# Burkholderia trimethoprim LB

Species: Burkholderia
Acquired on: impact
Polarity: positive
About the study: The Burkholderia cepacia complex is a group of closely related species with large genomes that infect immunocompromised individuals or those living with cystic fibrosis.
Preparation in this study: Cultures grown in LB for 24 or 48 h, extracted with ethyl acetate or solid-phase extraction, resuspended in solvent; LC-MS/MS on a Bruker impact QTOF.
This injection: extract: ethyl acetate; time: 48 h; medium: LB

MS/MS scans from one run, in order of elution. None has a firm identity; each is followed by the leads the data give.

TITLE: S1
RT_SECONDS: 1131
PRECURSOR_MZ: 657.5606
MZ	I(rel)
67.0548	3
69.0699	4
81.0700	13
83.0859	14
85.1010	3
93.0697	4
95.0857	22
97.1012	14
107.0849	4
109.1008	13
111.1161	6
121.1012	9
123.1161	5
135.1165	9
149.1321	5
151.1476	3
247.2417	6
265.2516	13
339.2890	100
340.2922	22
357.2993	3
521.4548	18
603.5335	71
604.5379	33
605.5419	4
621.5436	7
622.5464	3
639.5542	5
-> Best ion formula, uncertain: C39H77O7+.
Fragment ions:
- 639.5542 C39H75O6+ loss of H2O
- 621.5436 C39H73O5+ loss of 2 H2O
- 603.5335 C39H71O4+ loss of 3 H2O
- 339.2890 C21H39O3+
- 265.2516 C18H33O+
- 247.2417 C18H31+
- 149.1321 C11H17+
- 135.1165 C10H15+
- 123.1161 C9H15+
- 121.1012 C9H13+
- 111.1161 C8H15+
- 109.1008 C8H13+
- 97.1012 C7H13+
- 95.0857 C7H11+
- 93.0697 C7H9+
- 83.0859 C6H11+
- 81.0700 C6H9+
- 69.0699 C5H9+

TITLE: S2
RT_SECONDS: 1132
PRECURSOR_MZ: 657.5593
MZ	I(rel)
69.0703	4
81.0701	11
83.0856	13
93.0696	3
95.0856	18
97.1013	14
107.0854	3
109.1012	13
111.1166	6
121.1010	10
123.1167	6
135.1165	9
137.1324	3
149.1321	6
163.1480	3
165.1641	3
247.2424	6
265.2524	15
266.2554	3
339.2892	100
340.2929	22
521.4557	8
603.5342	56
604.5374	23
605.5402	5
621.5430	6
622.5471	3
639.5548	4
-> Best ion formula, uncertain: C39H77O7+.
Fragment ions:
- 621.5430 C39H73O5+ loss of 2 H2O
- 603.5342 C39H71O4+ loss of 3 H2O
- 339.2892 C21H39O3+
- 265.2524 C18H33O+
- 247.2424 C18H31+
- 149.1321 C11H17+
- 135.1165 C10H15+
- 123.1167 C9H15+
- 121.1010 C9H13+
- 111.1166 C8H15+
- 109.1012 C8H13+
- 97.1013 C7H13+
- 95.0856 C7H11+
- 83.0856 C6H11+
- 81.0701 C6H9+
- 69.0703 C5H9+

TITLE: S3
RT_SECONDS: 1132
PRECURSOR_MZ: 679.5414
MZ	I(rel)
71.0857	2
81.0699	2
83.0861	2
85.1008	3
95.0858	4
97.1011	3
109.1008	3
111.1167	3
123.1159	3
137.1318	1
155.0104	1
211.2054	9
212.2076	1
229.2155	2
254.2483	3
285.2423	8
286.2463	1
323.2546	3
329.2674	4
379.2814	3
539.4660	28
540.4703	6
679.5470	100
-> Best ion formula, uncertain: C39H76NaO7+.
Fragment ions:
- 679.5470 precursor
- 379.2814 C21H40NaO4+
- 329.2674 C19H37O4+
- 323.2546 C18H36NaO3+
- 285.2423 C17H33O3+
- 229.2155 C14H29O2+
- 211.2054 C14H27O+
- 137.1318 C10H17+
- 123.1159 C9H15+
- 111.1167 C8H15+
- 109.1008 C8H13+
- 97.1011 C7H13+
- 95.0858 C7H11+
- 85.1008 C6H13+
- 83.0861 C6H11+
- 81.0699 C6H9+
- 71.0857 C5H11+

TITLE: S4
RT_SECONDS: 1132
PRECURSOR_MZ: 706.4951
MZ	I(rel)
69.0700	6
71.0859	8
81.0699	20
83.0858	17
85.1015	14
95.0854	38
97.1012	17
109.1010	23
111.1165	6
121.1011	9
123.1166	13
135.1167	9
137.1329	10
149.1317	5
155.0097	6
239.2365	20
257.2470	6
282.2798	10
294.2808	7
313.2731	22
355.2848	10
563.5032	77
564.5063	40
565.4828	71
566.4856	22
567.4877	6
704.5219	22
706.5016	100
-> Tentatively the lipid PE 32:1;O (C37H72NO9P, [M+H]+). Confidence 0.78.
Fragment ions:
- 706.5016 precursor
- 565.4828 C35H65O5+
- 563.5032 C36H67O4+
- 355.2848 C21H39O4+
- 313.2731 C19H37O3+
- 282.2798 C18H36NO+
- 257.2470 C16H33O2+
- 239.2365 C16H31O+
- 155.0097 C3H8O5P+
- 149.1317 C11H17+
- 137.1329 C10H17+
- 135.1167 C10H15+
- 123.1166 C9H15+
- 121.1011 C9H13+
- 111.1165 C8H15+
- 109.1010 C8H13+
- 97.1012 C7H13+
- 95.0854 C7H11+
- 85.1015 C6H13+
- 83.0858 C6H11+
- 81.0699 C6H9+
- 71.0859 C5H11+
- 69.0700 C5H9+

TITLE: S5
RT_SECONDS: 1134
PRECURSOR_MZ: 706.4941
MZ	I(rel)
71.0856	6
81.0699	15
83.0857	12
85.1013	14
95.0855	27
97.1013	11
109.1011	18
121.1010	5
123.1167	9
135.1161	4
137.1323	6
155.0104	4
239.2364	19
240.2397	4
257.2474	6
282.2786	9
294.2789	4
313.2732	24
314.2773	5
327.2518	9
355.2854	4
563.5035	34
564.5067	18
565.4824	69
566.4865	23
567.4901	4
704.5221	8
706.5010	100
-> Tentatively the lipid PE 32:1;O (C37H72NO9P, [M+H]+). Confidence 0.78.
Fragment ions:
- 706.5010 precursor
- 565.4824 C35H65O5+
- 563.5035 C36H67O4+
- 355.2854 C21H39O4+
- 327.2518 C19H35O4+
- 313.2732 C19H37O3+
- 294.2789 C19H36NO+
- 282.2786 C18H36NO+
- 257.2474 C16H33O2+
- 239.2364 C16H31O+
- 155.0104 C3H8O5P+
- 137.1323 C10H17+
- 135.1161 C10H15+
- 123.1167 C9H15+
- 121.1010 C9H13+
- 109.1011 C8H13+
- 97.1013 C7H13+
- 95.0855 C7H11+
- 85.1013 C6H13+
- 83.0857 C6H11+
- 81.0699 C6H9+
- 71.0856 C5H11+

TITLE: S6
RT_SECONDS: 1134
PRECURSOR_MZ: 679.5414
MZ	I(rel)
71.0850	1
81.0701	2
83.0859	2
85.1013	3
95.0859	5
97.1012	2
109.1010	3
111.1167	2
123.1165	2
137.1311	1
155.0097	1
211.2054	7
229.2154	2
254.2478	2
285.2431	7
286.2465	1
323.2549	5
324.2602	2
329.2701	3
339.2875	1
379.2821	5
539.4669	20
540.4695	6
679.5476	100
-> Best ion formula, uncertain: C39H76NaO7+.
Fragment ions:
- 679.5476 precursor
- 379.2821 C21H40NaO4+
- 329.2701 C19H37O4+
- 323.2549 C18H36NaO3+
- 285.2431 C17H33O3+
- 229.2154 C14H29O2+
- 211.2054 C14H27O+
- 123.1165 C9H15+
- 111.1167 C8H15+
- 109.1010 C8H13+
- 97.1012 C7H13+
- 95.0859 C7H11+
- 85.1013 C6H13+
- 83.0859 C6H11+
- 81.0701 C6H9+
- 71.0850 C5H11+

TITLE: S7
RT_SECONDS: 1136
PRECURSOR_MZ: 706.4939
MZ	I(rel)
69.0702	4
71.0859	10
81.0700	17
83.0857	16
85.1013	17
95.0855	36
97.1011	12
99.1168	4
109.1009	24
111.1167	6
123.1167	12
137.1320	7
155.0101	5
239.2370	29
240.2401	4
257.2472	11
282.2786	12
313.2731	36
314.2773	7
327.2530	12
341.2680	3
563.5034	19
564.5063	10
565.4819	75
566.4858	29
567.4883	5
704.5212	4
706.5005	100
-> Tentatively CCCCCCCCCCCCCCCC(=O)NCCOP(=O)(O)OCC(COC(=O)CCCCC)OC(=O)CCCCCCCCC or a related isomer (C37H72NO9P, [M+H]+). Confidence 0.52.
Fragment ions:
- 706.5005 precursor
- 565.4819 C35H65O5+
- 563.5034 C36H67O4+
- 341.2680 C20H37O4+
- 327.2530 C19H35O4+
- 313.2731 C19H37O3+
- 282.2786 C18H36NO+
- 257.2472 C16H33O2+
- 239.2370 C16H31O+
- 155.0101 C3H8O5P+
- 137.1320 C10H17+
- 123.1167 C9H15+
- 111.1167 C8H15+
- 109.1009 C8H13+
- 99.1168 C7H15+
- 97.1011 C7H13+
- 95.0855 C7H11+
- 85.1013 C6H13+
- 83.0857 C6H11+
- 81.0700 C6H9+
- 71.0859 C5H11+
- 69.0702 C5H9+

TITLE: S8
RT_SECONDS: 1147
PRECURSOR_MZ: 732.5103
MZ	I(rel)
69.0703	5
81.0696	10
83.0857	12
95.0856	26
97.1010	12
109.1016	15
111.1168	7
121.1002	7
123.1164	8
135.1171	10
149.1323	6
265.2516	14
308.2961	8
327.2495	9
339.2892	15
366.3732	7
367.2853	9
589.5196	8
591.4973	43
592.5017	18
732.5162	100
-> Ion C39H75NO9P+, likely [M+H]+ of C39H74NO9P; structure open. Class: Glycerophospholipids. Confidence 0.93.
Fragment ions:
- 732.5162 precursor
- 591.4973 C37H67O5+
- 589.5196 C38H69O4+
- 367.2853 C22H39O4+
- 366.3732 C24H48NO+
- 339.2892 C21H39O3+
- 308.2961 C20H38NO+
- 265.2516 C18H33O+
- 149.1323 C11H17+
- 135.1171 C10H15+
- 123.1164 C9H15+
- 121.1002 C9H13+
- 111.1168 C8H15+
- 109.1016 C8H13+
- 97.1010 C7H13+
- 95.0856 C7H11+
- 83.0857 C6H11+
- 81.0696 C6H9+
- 69.0703 C5H9+

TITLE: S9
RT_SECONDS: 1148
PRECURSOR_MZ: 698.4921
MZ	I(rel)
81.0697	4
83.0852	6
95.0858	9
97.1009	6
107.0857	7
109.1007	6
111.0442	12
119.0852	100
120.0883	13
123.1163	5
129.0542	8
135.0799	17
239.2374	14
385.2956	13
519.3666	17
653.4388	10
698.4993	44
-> Ranked ion formulas (unconfirmed): C42H68NO7+ 0.76. The first would be C42H67NO7 as [M+H]+. Under C42H68NO7+: peaks explained: 653.4388 C40H61O7+, 519.3666 C31H51O6+, 385.2956 C22H41O5+, 239.2374 C16H31O+, 135.0799 C9H11O+, 129.0542 C6H9O3+, 123.1163 C9H15+, 119.0852 C9H11+, 111.0442 C6H7O2+, 109.1007 C8H13+, 107.0857 C8H11+, 97.1009 C7H13+, 95.0858 C7H11+, 83.0852 C6H11+. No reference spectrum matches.

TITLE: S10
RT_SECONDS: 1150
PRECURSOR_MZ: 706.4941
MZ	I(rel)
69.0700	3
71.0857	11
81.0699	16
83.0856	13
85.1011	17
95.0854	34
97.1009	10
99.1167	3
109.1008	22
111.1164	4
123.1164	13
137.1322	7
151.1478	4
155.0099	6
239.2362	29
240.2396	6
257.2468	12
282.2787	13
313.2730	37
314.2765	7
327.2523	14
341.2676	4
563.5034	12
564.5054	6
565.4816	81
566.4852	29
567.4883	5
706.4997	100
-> Tentatively CCCCCCCCCCCCCCCC(=O)NCCOP(=O)(O)OCC(COC(=O)CCCCC)OC(=O)CCCCCCCCC or a related isomer (C37H72NO9P, [M+H]+). Confidence 0.52.
Fragment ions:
- 706.4997 precursor
- 565.4816 C35H65O5+
- 563.5034 C36H67O4+
- 341.2676 C20H37O4+
- 327.2523 C19H35O4+
- 313.2730 C19H37O3+
- 282.2787 C18H36NO+
- 257.2468 C16H33O2+
- 239.2362 C16H31O+
- 155.0099 C3H8O5P+
- 151.1478 C11H19+
- 137.1322 C10H17+
- 123.1164 C9H15+
- 111.1164 C8H15+
- 109.1008 C8H13+
- 99.1167 C7H15+
- 97.1009 C7H13+
- 95.0854 C7H11+
- 85.1011 C6H13+
- 83.0856 C6H11+
- 81.0699 C6H9+
- 71.0857 C5H11+

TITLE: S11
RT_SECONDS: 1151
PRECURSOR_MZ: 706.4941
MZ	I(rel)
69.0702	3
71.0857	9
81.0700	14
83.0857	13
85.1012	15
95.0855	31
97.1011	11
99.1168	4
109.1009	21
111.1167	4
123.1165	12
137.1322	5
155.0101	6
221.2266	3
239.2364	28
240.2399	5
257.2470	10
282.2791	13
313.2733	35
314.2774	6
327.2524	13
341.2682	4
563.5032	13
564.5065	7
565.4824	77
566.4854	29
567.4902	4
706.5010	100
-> Tentatively CCCCCCCCCCCCCCCC(=O)NCCOP(=O)(O)OCC(COC(=O)CCCCC)OC(=O)CCCCCCCCC or a related isomer (C37H72NO9P, [M+H]+). Class: Glycerophospholipids. Confidence 0.52.
Fragment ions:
- 706.5010 precursor
- 565.4824 C35H65O5+
- 563.5032 C36H67O4+
- 341.2682 C20H37O4+
- 327.2524 C19H35O4+
- 313.2733 C19H37O3+
- 282.2791 C18H36NO+
- 257.2470 C16H33O2+
- 239.2364 C16H31O+
- 221.2266 C16H29+
- 155.0101 C3H8O5P+
- 137.1322 C10H17+
- 123.1165 C9H15+
- 111.1167 C8H15+
- 109.1009 C8H13+
- 99.1168 C7H15+
- 97.1011 C7H13+
- 95.0855 C7H11+
- 85.1012 C6H13+
- 83.0857 C6H11+
- 81.0700 C6H9+
- 71.0857 C5H11+
- 69.0702 C5H9+

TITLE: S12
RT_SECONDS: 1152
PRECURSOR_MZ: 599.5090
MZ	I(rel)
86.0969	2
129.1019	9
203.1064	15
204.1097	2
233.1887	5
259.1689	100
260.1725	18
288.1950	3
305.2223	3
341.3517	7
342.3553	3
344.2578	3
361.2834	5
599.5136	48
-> Ranked ion formulas (unconfirmed): C38H67N2O3+ 0.77. The first would be C38H66N2O3 as [M+H]+. Under C38H67N2O3+: fragments: 361.2834 C22H37N2O2+, 341.3517 C21H45N2O+, 259.1689 C17H23O2+, 233.1887 C16H25O+, 203.1064 C13H15O2+, 129.1019 C6H13N2O+. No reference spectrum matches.

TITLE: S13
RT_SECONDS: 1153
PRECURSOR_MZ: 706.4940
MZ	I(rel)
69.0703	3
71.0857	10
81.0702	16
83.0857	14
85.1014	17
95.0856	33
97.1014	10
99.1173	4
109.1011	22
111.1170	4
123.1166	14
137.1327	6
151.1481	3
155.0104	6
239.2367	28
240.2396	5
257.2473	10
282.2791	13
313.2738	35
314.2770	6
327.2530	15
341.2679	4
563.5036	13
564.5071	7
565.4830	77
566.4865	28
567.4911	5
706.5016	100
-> Tentatively CCCCCCCCCCCCCCCC(=O)NCCOP(=O)(O)OCC(COC(=O)CCCCC)OC(=O)CCCCCCCCC or a related isomer (C37H72NO9P, [M+H]+). Confidence 0.52.
Fragment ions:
- 706.5016 precursor
- 565.4830 C35H65O5+
- 563.5036 C36H67O4+
- 341.2679 C20H37O4+
- 327.2530 C19H35O4+
- 313.2738 C19H37O3+
- 282.2791 C18H36NO+
- 257.2473 C16H33O2+
- 239.2367 C16H31O+
- 155.0104 C3H8O5P+
- 151.1481 C11H19+
- 137.1327 C10H17+
- 123.1166 C9H15+
- 111.1170 C8H15+
- 109.1011 C8H13+
- 99.1173 C7H15+
- 97.1014 C7H13+
- 95.0856 C7H11+
- 85.1014 C6H13+
- 83.0857 C6H11+
- 81.0702 C6H9+
- 71.0857 C5H11+
- 69.0703 C5H9+

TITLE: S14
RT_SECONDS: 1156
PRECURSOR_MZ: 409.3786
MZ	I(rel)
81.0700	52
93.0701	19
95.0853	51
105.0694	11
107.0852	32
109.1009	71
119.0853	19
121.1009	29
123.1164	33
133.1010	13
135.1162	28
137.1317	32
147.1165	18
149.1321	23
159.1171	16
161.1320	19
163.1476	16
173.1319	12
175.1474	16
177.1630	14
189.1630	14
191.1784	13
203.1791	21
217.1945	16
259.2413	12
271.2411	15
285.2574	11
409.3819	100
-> Ion C30H49+, likely [M+H-H2O]+ of C30H50O; structure open. A better scan would help confirm this. Confidence 0.78.
Fragment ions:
- 409.3819 precursor
- 285.2574 C21H33+
- 271.2411 C20H31+
- 259.2413 C19H31+
- 217.1945 C16H25+
- 203.1791 C15H23+
- 191.1784 C14H23+
- 189.1630 C14H21+
- 177.1630 C13H21+
- 175.1474 C13H19+
- 173.1319 C13H17+
- 163.1476 C12H19+
- 161.1320 C12H17+
- 159.1171 C12H15+
- 149.1321 C11H17+
- 147.1165 C11H15+
- 137.1317 C10H17+
- 135.1162 C10H15+
- 133.1010 C10H13+
- 123.1164 C9H15+
- 121.1009 C9H13+
- 119.0853 C9H11+
- 109.1009 C8H13+
- 107.0852 C8H11+
- 105.0694 C8H9+
- 95.0853 C7H11+
- 93.0701 C7H9+
- 81.0700 C6H9+

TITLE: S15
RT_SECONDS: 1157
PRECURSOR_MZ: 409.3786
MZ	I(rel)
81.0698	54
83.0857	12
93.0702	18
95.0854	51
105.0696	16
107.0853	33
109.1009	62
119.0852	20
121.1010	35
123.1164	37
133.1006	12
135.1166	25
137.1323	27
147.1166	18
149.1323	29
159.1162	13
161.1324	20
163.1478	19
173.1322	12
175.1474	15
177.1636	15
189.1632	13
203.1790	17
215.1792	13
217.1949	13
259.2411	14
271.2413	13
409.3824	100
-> Ion C30H49+, likely [M+H-H2O]+ of C30H50O; structure open. A better scan would help confirm this. Confidence 0.78.
Fragment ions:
- 409.3824 precursor
- 271.2413 C20H31+
- 259.2411 C19H31+
- 217.1949 C16H25+
- 215.1792 C16H23+
- 203.1790 C15H23+
- 189.1632 C14H21+
- 177.1636 C13H21+
- 175.1474 C13H19+
- 173.1322 C13H17+
- 163.1478 C12H19+
- 161.1324 C12H17+
- 159.1162 C12H15+
- 149.1323 C11H17+
- 147.1166 C11H15+
- 137.1323 C10H17+
- 135.1166 C10H15+
- 133.1006 C10H13+
- 123.1164 C9H15+
- 121.1010 C9H13+
- 119.0852 C9H11+
- 109.1009 C8H13+
- 107.0853 C8H11+
- 105.0696 C8H9+
- 95.0854 C7H11+
- 93.0702 C7H9+
- 83.0857 C6H11+
- 81.0698 C6H9+

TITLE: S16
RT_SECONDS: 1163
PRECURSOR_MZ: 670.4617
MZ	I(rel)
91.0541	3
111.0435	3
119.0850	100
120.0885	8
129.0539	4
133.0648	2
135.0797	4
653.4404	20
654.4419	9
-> Best ion formula, uncertain: C40H64NO7+. Confidence 0.77.
Fragment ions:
- 653.4404 C40H61O7+ loss of NH3
- 129.0539 C6H9O3+
- 119.0850 C9H11+

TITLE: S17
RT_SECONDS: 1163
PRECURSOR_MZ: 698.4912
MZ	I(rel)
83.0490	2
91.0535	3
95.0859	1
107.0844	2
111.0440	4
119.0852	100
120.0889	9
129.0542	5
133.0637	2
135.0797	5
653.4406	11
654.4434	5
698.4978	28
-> Ion C42H68NO7+, likely [M+NH4]+ of C42H64O7; structure open. A better scan would help confirm this. Confidence 0.71.
Ranked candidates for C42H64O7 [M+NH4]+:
- CCCCCCCCCCCCCCCCCC(=O)OCC(O)C1OC(c2ccc(C)c(C)c2)OC2COC(c3ccc(C)c(C)c3)OC21: 29%
- something else: 71%
Fragment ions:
- 698.4978 precursor
- 653.4406 C40H61O7+ loss of C2H7N
- 135.0797 C9H11O+
- 129.0542 C6H9O3+
- 119.0852 C9H11+
- 111.0440 C6H7O2+

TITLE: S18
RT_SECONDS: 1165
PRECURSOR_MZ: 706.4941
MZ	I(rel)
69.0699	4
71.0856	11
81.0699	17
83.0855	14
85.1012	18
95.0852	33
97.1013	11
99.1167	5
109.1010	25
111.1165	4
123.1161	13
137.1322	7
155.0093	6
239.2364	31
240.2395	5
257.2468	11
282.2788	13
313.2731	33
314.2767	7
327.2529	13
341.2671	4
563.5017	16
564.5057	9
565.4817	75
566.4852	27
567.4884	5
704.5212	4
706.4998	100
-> Tentatively CCCCCCCCCCCCCCCC(=O)NCCOP(=O)(O)OCC(COC(=O)CCCCC)OC(=O)CCCCCCCCC or a related isomer (C37H72NO9P, [M+H]+). Confidence 0.52.
Fragment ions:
- 706.4998 precursor
- 565.4817 C35H65O5+
- 563.5017 C36H67O4+
- 341.2671 C20H37O4+
- 327.2529 C19H35O4+
- 313.2731 C19H37O3+
- 282.2788 C18H36NO+
- 257.2468 C16H33O2+
- 239.2364 C16H31O+
- 155.0093 C3H8O5P+
- 137.1322 C10H17+
- 123.1161 C9H15+
- 111.1165 C8H15+
- 109.1010 C8H13+
- 99.1167 C7H15+
- 97.1013 C7H13+
- 95.0852 C7H11+
- 85.1012 C6H13+
- 83.0855 C6H11+
- 81.0699 C6H9+
- 71.0856 C5H11+
- 69.0699 C5H9+

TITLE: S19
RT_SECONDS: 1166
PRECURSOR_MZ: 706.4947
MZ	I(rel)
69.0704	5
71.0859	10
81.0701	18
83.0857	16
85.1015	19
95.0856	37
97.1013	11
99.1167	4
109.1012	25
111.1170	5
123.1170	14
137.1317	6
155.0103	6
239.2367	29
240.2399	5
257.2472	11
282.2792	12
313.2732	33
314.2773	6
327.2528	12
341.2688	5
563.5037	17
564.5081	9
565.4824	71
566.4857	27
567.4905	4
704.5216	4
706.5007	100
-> Tentatively CCCCCCCCCCCCCCCC(=O)NCCOP(=O)(O)OCC(COC(=O)CCCCC)OC(=O)CCCCCCCCC or a related isomer (C37H72NO9P, [M+H]+). Class: Glycerophospholipids. Confidence 0.52.
Fragment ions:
- 706.5007 precursor
- 565.4824 C35H65O5+
- 563.5037 C36H67O4+
- 341.2688 C20H37O4+
- 327.2528 C19H35O4+
- 313.2732 C19H37O3+
- 282.2792 C18H36NO+
- 257.2472 C16H33O2+
- 239.2367 C16H31O+
- 155.0103 C3H8O5P+
- 137.1317 C10H17+
- 123.1170 C9H15+
- 111.1170 C8H15+
- 109.1012 C8H13+
- 99.1167 C7H15+
- 97.1013 C7H13+
- 95.0856 C7H11+
- 85.1015 C6H13+
- 83.0857 C6H11+
- 81.0701 C6H9+
- 71.0859 C5H11+
- 69.0704 C5H9+
